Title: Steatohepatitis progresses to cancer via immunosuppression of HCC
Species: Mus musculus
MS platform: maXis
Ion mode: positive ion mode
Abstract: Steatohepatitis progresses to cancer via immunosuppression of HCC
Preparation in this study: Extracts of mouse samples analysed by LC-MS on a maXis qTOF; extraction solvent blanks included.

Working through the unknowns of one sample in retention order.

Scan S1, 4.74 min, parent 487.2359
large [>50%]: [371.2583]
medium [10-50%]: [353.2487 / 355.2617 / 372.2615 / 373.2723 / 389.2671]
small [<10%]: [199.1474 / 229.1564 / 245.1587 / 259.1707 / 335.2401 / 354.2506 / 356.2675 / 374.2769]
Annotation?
Ion formula probably C24H39O8S+. A better scan would help confirm this.

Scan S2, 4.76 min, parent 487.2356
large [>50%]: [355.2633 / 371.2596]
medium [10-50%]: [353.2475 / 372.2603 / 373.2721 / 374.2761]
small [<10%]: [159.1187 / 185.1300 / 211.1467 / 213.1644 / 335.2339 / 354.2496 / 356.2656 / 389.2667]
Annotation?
Ion formula probably C24H39O8S+. A better scan would help confirm this.

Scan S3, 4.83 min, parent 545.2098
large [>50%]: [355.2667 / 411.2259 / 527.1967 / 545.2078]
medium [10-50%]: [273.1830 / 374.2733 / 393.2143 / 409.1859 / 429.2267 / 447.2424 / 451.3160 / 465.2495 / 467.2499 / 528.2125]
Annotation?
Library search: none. Candidate ion formulas, none certain: C23H37N4O7S2+ (score 0.28, explains 71%).

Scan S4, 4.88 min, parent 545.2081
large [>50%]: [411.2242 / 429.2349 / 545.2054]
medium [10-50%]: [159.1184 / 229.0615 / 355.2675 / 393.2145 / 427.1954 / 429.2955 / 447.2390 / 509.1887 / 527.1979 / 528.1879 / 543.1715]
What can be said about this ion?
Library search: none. Formula: undetermined. Precursor loses H2O to 527.1979, 2 H2O to 509.1887.

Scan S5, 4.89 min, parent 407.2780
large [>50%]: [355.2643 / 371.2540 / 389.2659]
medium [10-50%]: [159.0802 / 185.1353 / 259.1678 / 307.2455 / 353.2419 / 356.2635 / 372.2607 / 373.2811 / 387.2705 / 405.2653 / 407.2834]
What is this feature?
Ion C24H39O5+, likely [M+H]+ of C24H38O5; structure open.

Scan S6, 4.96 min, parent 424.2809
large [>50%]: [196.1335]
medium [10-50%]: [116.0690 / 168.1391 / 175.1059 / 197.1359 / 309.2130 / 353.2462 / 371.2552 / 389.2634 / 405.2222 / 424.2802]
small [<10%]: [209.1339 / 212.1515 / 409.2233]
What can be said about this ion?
Fragments: 371.2552 C19H35N2O5+, 196.1335 C11H18NO2+, 168.1391 C10H18NO+. Ion formula probably C22H38N3O5+.

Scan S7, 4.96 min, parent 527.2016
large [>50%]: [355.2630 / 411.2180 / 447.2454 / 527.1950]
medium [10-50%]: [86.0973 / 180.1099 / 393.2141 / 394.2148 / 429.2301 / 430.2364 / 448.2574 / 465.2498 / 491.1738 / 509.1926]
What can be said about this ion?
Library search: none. Formula: undetermined. Precursor loses H2O to 509.1926, SO3 to 447.2454.

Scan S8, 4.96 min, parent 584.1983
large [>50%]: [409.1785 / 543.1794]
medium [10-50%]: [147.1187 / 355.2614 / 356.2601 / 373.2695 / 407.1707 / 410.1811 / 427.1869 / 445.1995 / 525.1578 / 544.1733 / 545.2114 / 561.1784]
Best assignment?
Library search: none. Formula: undetermined.
